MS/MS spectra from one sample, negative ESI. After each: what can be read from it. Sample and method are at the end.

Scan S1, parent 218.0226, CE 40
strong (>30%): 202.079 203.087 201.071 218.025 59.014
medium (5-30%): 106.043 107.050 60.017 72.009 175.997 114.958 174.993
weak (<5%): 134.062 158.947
Low-mass fragments fit 107.050 C7H7O-, 72.009 C2H2NO2-, 59.014 C2H3O2-. The spectrum may be mixed. RT 3.3 min.

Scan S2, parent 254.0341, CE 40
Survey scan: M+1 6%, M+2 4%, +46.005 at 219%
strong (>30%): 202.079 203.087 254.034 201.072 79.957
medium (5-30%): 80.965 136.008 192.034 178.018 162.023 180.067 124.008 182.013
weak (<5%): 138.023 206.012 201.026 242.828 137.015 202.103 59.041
Composition C7H12NO7S-; not identified further. This ion alone may not settle the call. Some main peaks are unassigned, so the spectrum may be mixed. RT 3.3 min.

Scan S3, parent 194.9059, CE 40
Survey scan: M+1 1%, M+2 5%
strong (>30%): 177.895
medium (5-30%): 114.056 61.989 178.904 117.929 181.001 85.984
Reads as inorganic or metal-containing ion. Estimated probability 0.80. RT 3.3 min.

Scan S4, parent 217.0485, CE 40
strong (>30%): 59.014 [C2H3O2-]
medium (5-30%): 174.993 202.079 203.087
weak (<5%): 201.072 132.982
Tentatively Mannitol, OCC(O)C(O)C(O)C(O)CO or a related isomer (C6H14O6, [M+Cl]-). Estimated probability 0.55. The spectrum may be mixed. RT 3.3 min.
Candidates for C6H14O6 [M+Cl]-, with the chance of each: Mannitol, OCC(O)C(O)C(O)C(O)CO, p=0.22; not listed, p=0.78

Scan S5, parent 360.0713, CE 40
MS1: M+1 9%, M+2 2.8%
strong (>30%): 134.047 [C5H4N5-] 202.079 203.087 360.072 [precursor]
medium (5-30%): 110.985 [CH4O4P-] 78.959 [O3P-] 201.072 152.996 [C3H6O5P-]
weak (<5%): 59.014 107.037
Tentatively COP(=O)(O)OCC1OC(n2cnc3c(N)ncnc32)C(O)C1O (C11H16N5O7P, [M-H]-). Class: Purine nucleotides. Estimated probability 0.57. RT 3.3 min.
Candidates for C11H16N5O7P [M-H]-, with the chance of each: COP(=O)(O)OCC1OC(n2cnc3c(N)ncnc32)C(O)C1O, p=0.57; not listed, p=0.43

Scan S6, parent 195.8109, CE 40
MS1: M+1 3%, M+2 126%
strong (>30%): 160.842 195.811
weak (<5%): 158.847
Reads as inorganic or metal-containing ion. Estimated probability 0.65. RT 3.4 min.

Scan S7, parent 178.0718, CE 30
strong (>30%): 178.072 [precursor] 160.061 [C6H10NO4- (H2O lost)]
medium (5-30%): 84.045 [C4H6NO- (C2H6O4 lost)] 56.051 [C3H6N-] 141.869 113.993 152.887 96.026
Ion C6H12NO5-, likely [M-H]- of C6H13NO5; structure open. A better scan would help confirm this. Estimated probability 0.77. The spectrum may be mixed. RT 3.4 min.
Candidates for C6H13NO5 [M-H]-, with the chance of each: Kanosamine, NC(C(O)C=O)C(O)C(O)CO, p=0.07; Glucosamine, NC1C(O)OC(CO)C(O)C1O, p=0.04; not listed, p=0.89

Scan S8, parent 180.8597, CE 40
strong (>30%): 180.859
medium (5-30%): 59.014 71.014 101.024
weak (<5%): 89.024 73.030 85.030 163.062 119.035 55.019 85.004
Unassigned. RT 3.4 min.

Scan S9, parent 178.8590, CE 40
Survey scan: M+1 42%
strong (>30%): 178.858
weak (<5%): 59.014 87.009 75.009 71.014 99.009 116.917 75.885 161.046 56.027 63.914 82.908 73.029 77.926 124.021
No annotation. RT 3.4 min.

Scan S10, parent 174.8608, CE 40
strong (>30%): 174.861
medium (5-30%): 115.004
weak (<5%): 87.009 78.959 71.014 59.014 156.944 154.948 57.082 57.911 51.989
No confident match or formula. The spectrum may be mixed. RT 3.4 min.

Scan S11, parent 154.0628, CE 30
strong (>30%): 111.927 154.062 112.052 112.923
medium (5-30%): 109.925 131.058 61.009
Tentative composition C6H8N3O2-. A better scan would help confirm this. The spectrum may be mixed. RT 3.4 min.

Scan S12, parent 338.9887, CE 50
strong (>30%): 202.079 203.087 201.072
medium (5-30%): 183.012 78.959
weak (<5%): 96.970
Tentative composition C6H13O12P2-. Some main peaks are unassigned, so the spectrum may be mixed. RT 3.4 min.

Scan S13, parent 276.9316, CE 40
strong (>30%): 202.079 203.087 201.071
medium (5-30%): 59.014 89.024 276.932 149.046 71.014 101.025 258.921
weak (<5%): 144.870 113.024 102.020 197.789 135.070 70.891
Low-mass fragments fit 71.014 C3H3O2-, 59.014 C2H3O2-. The spectrum may be mixed. RT 3.4 min.

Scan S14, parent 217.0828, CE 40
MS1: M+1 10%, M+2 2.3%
strong (>30%): 101.072 [C4H9N2O-] 217.084 [precursor] 199.072 [C8H11N2O4- (H2O lost)] 59.014 [C2H3O2-] 84.045 [C4H6NO-] 128.035 [C5H6NO3- (C3H7NO2 lost)] 202.079 203.087
medium (5-30%): 127.051 [C5H7N2O2- (C3H6O3 lost)] 155.083 [C7H11N2O2- (CH2O3 lost)] 88.040 [C3H6NO2-] 173.093 [C7H13N2O3- (CO2 lost)] 83.062 [C4H7N2-] 111.056 [C5H7N2O-] 201.072 174.993 82.030 [C4H4NO-] 145.062 [C5H9N2O3- (C3H4O2 lost)]
weak (<5%): 109.041 [C5H5N2O-] 71.014 199.851 129.067
Tentatively N-lactoylglutamine, CC(O)C(=O)NC(CCC(N)=O)C(=O)O (C8H14N2O5, [M-H]-). Class: Carboxylic acids and derivatives. Estimated probability 0.65. RT 3.4 min.
Candidates for C8H14N2O5 [M-H]-, with the chance of each: N-lactoylglutamine, CC(O)C(=O)NC(CCC(N)=O)C(=O)O, p=0.65; Alanine glutamate, CC(N)C(=O)NC(CCC(=O)O)C(=O)O, p=0.04; not listed, p=0.31

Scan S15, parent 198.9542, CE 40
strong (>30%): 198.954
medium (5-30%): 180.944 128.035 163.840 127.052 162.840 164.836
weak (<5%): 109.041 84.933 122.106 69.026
Reads as inorganic or metal-containing ion. A better scan would help confirm this. Estimated probability 0.78. RT 3.4 min.

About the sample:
Instrument: Thermo Orbitrap Exploris 120
Run type: pooled QC
Sample: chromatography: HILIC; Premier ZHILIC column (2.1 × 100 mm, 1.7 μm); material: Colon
Title: In Vivo Metabolic Flux Analysis of Glycolysis and the Pentose Phosphate Pathway Using U-¹³C-Glucose Stable Isotope Tracing
